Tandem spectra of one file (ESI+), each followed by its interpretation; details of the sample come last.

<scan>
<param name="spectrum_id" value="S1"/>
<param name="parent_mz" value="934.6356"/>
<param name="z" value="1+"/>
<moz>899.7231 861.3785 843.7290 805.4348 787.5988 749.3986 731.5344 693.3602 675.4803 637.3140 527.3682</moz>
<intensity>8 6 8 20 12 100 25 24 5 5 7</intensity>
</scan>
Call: Best ion formula, uncertain: C56H88NO10+. This scan alone may not settle the call. Some main peaks are unassigned, so the spectrum may be mixed. It comes off at 43.6 min.

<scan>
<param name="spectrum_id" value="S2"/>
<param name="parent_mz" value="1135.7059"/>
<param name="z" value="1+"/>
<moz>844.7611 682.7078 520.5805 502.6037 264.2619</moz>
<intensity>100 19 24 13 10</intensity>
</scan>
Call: C57H103N2O20+; most likely C57H104N2O21 as [M+H-H2O]+. No structure assigned. This scan alone may not settle the call. (p = 0.75). It comes off at 43.7 min.
Candidates for C57H104N2O21 [M+H-H2O]+, with the chance of each: GM3 d18:1/16:0, CCCCCCCCCCCCCC=CC(O)C(COC1OC(CO)C(OC2OC(CO)C(O)C(OC3(C(=O)O)CC(O)C(NC(C)=O)C(C(O)C(O)CO)O3)C2O)C(O)C1O)NC(=O)CCCCCCCCCCCCCCC: 21%; something else: 79%

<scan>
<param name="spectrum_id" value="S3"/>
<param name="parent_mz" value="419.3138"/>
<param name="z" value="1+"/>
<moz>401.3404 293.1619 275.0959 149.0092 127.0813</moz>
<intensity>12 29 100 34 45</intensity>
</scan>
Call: The ion is C26H43O4+. This scan alone may not settle the call. Some main peaks are unassigned, so the spectrum may be mixed. It comes off at 43.6 min.

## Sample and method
Sample origin: Homo sapiens
Mass spectrometer: LTQ Orbitrap Velos
Time: 24 h
Material: primary human airway epithelial cells
Method: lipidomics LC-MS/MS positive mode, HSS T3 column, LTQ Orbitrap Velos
Treatment: icMERS-CoV infection
Dataset: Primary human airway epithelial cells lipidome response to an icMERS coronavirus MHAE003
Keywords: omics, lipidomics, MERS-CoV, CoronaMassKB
